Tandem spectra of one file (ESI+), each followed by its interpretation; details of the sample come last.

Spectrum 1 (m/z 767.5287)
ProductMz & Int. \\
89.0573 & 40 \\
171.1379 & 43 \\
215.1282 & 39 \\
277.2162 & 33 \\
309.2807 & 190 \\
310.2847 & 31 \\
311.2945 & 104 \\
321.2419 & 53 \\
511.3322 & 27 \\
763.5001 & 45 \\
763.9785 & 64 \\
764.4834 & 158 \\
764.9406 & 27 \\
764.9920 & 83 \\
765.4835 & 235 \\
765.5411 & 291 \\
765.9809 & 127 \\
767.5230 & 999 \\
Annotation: Low-mass fragments fit 171.1379 C10H19O2+. No confident formula. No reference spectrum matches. Retention time: 495 s.

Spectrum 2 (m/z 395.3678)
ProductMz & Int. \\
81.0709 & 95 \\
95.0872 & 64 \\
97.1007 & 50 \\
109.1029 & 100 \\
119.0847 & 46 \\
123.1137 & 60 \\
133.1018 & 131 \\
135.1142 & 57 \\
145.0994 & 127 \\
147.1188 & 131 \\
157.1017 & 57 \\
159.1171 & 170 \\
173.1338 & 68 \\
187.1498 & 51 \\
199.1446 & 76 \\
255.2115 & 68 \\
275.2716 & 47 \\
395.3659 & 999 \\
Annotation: Ion formula probably C29H47+. A better scan would help confirm this. Retention time: 490 s.

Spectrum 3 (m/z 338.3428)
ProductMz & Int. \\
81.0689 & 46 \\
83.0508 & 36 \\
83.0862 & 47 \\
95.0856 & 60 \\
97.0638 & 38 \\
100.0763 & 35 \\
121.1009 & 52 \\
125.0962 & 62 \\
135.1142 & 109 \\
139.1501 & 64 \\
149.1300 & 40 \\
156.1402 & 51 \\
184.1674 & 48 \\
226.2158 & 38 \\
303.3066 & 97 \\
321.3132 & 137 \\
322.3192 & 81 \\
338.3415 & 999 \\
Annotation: A weak lead: FA 22:1 amide, C22H43NO, [M+H]+. Retention time: 491 s.

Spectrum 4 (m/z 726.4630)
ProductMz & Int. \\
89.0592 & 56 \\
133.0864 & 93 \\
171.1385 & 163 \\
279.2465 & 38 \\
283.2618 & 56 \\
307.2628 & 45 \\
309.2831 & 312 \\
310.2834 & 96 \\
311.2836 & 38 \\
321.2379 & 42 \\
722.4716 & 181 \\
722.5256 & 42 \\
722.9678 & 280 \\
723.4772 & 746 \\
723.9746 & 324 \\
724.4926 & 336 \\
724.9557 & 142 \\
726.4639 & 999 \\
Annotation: Low-mass fragments fit 133.0864 C6H13O3+, 89.0592 C4H9O2+. No confident formula. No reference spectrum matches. Retention time: 495 s.

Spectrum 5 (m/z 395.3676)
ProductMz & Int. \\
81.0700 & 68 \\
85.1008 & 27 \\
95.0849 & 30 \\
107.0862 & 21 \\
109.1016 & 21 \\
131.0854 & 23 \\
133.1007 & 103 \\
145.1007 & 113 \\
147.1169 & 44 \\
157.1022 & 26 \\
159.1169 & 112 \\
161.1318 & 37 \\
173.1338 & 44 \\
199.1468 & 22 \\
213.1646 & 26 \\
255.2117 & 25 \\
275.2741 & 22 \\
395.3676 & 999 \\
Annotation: Ion formula probably C29H47+. Class: Steroids and steroid derivatives. Retention time: 492 s.
Ranked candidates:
- 0.19 Ikshusterol, CCC(CCC(C)C1CCC2C3C(O)C=C4CC(O)CCC4(C)C3CCC12C)C(C)C as [M+H-2H2O]+
- 0.04 Stigmast-4-ene-3,6-diol, CCC(CCC(C)C1CCC2C3CC(O)C4=CC(O)CCC4(C)C3CCC12C)C(C)C as [M+H-2H2O]+
- 0.04 CCC(CCC(C)C1CCC2C3C=CC4=CC=CCC4(C)C3CCC12C)C(C)C as [M+H]+
- 0.73 not listed
Annotated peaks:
- 395.3676: precursor
- 275.2741: C20H35+
- 161.1318: C12H17+
- 159.1169: C12H15+
- 147.1169: C11H15+
- 145.1007: C11H13+
- 133.1007: C10H13+
- 131.0854: C10H11+
- 109.1016: C8H13+
- 107.0862: C8H11+
- 95.0849: C7H11+
- 85.1008: C6H13+
- 81.0700: C6H9+

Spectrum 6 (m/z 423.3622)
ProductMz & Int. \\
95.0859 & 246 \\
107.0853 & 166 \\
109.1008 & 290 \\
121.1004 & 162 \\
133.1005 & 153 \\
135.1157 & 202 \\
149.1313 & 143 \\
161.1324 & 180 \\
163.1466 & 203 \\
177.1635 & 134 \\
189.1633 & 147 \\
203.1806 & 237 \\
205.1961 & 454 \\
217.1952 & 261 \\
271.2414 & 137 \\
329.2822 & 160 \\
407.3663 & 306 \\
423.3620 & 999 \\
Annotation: The ion is C30H47O+. Retention time: 486 s.
Annotated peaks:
- 423.3620: precursor
- 329.2822: C23H37O+
- 271.2414: C20H31+
- 217.1952: C16H25+
- 189.1633: C14H21+
- 177.1635: C13H21+
- 161.1324: C12H17+
- 149.1313: C11H17+
- 135.1157: C10H15+
- 133.1005: C10H13+
- 121.1004: C9H13+
- 109.1008: C8H13+
- 107.0853: C8H11+
- 95.0859: C7H11+

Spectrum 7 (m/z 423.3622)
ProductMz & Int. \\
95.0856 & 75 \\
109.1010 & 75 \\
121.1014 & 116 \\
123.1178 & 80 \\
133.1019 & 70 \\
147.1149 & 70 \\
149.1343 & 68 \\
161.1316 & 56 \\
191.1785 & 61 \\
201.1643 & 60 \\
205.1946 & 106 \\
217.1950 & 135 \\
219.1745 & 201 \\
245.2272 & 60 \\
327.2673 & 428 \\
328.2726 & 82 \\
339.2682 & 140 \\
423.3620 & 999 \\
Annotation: Ion C30H47O+, likely [M+H]+ of C30H46O; structure open. Retention time: 489 s.
Annotated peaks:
- 423.3620: precursor
- 339.2682: C24H35O+
- 327.2673: C23H35O+
- 219.1745: C15H23O+
- 217.1950: C16H25+
- 205.1946: C15H25+
- 201.1643: C15H21+
- 191.1785: C14H23+
- 161.1316: C12H17+
- 133.1019: C10H13+
- 121.1014: C9H13+
- 109.1010: C8H13+
- 95.0856: C7H11+

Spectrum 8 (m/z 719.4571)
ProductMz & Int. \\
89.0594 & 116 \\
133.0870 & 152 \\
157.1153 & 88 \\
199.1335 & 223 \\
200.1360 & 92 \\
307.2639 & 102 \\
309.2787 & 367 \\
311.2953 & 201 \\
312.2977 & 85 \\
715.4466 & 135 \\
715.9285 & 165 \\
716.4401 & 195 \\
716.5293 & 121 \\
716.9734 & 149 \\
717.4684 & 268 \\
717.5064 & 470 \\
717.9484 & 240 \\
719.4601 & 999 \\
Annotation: Low-mass fragments fit 89.0594 C4H9O2+. Possible markers: 89.0594 (polyethylene glycol unit). No confident formula. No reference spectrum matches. Retention time: 484 s.

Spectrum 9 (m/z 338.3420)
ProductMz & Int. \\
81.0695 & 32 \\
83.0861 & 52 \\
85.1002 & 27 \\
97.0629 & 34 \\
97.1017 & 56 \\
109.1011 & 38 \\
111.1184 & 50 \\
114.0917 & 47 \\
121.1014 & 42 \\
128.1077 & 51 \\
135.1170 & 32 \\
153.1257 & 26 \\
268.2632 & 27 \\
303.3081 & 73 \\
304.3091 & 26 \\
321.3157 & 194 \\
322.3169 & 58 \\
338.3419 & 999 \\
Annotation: Likely the lipid FA 22:1 amide (C22H43NO, [M+H]+). Retention time: 493 s.
Annotated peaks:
- 338.3419: precursor
- 321.3157: C22H41O+
- 268.2632: C17H34NO+
- 135.1170: C10H15+
- 128.1077: C7H14NO+
- 121.1014: C9H13+
- 114.0917: C6H12NO+
- 109.1011: C8H13+
- 97.1017: C7H13+
- 85.1002: C6H13+
- 83.0861: C6H11+
- 81.0695: C6H9+

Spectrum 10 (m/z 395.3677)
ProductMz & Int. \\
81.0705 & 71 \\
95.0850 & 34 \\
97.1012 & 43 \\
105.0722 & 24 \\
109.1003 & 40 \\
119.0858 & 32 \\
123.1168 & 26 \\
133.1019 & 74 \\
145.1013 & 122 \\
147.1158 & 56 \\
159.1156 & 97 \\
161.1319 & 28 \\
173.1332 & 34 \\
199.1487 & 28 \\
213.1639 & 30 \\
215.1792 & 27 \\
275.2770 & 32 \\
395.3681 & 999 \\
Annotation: Ion formula probably C29H47+. Class: Steroids and steroid derivatives. Retention time: 491 s.
Ranked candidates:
- 0.19 Ikshusterol, CCC(CCC(C)C1CCC2C3C(O)C=C4CC(O)CCC4(C)C3CCC12C)C(C)C as [M+H-2H2O]+
- 0.04 Stigmast-4-ene-3,6-diol, CCC(CCC(C)C1CCC2C3CC(O)C4=CC(O)CCC4(C)C3CCC12C)C(C)C as [M+H-2H2O]+
- 0.04 CCC(CCC(C)C1CCC2C3C=CC4=CC=CCC4(C)C3CCC12C)C(C)C as [M+H]+
- 0.73 not listed
Annotated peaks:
- 395.3681: precursor
- 215.1792: C16H23+
- 213.1639: C16H21+
- 199.1487: C15H19+
- 161.1319: C12H17+
- 159.1156: C12H15+
- 147.1158: C11H15+
- 145.1013: C11H13+
- 133.1019: C10H13+
- 123.1168: C9H15+
- 119.0858: C9H11+
- 109.1003: C8H13+
- 97.1012: C7H13+
- 95.0850: C7H11+
- 81.0705: C6H9+

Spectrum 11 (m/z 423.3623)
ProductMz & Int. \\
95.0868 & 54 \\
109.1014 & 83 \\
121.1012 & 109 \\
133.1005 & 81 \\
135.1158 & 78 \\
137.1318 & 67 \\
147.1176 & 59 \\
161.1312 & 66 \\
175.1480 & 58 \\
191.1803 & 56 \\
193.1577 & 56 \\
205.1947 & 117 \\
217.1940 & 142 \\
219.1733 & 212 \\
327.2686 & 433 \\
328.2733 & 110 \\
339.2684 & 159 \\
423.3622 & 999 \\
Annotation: Ion C30H47O+, likely [M+H]+ of C30H46O; structure open. Retention time: 490 s.
Annotated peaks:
- 423.3622: precursor
- 339.2684: C24H35O+
- 327.2686: C23H35O+
- 219.1733: C15H23O+
- 217.1940: C16H25+
- 205.1947: C15H25+
- 193.1577: C13H21O+
- 175.1480: C13H19+
- 161.1312: C12H17+
- 137.1318: C10H17+
- 135.1158: C10H15+
- 133.1005: C10H13+
- 121.1012: C9H13+
- 109.1014: C8H13+

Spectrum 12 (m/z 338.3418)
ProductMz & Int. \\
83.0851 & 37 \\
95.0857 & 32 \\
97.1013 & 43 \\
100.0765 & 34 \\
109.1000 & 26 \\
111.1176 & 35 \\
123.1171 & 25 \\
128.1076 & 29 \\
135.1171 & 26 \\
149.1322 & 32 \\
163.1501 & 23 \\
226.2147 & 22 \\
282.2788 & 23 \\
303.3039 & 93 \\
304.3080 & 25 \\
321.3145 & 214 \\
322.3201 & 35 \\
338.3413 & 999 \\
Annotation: A weak lead: FA 22:1 amide, C22H43NO, [M+H]+. Retention time: 494 s.
Annotated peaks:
- 338.3413: precursor
- 321.3145: C22H41O+
- 303.3039: C22H39+
- 282.2788: C18H36NO+
- 149.1322: C11H17+
- 135.1171: C10H15+
- 128.1076: C7H14NO+
- 123.1171: C9H15+
- 111.1176: C8H15+
- 109.1000: C8H13+
- 97.1013: C7H13+
- 95.0857: C7H11+
- 83.0851: C6H11+

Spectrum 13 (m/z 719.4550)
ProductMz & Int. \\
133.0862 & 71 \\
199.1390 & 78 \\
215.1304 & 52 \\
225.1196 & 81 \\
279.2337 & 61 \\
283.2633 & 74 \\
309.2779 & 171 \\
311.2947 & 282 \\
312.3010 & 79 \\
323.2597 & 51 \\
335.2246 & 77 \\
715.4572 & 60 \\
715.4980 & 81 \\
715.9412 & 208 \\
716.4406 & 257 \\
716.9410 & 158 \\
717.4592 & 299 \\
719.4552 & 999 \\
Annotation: Low-mass fragments fit 133.0862 C6H13O3+. Possible markers: 133.0862 (polyethylene glycol unit). No confident formula. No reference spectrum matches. Retention time: 485 s.

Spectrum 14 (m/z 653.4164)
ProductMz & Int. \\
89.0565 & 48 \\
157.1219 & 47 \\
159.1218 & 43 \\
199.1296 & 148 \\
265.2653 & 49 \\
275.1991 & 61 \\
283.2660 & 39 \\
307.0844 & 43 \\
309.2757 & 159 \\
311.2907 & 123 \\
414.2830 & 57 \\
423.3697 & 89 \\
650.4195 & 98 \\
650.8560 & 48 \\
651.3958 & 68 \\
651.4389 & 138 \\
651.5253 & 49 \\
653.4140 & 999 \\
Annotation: Low-mass fragments fit 157.1219 C9H17O2+. No confident formula. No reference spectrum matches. Retention time: 488 s.

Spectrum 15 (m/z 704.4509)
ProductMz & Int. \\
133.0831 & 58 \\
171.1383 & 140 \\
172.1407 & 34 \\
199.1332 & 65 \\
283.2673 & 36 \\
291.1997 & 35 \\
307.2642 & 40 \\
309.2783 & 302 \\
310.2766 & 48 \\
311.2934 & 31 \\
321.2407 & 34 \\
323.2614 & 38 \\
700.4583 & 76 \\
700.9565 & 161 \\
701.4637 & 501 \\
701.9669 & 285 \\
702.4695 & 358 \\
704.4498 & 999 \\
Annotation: Low-mass fragments fit 171.1383 C10H19O2+. No confident formula. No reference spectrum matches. Retention time: 495 s.
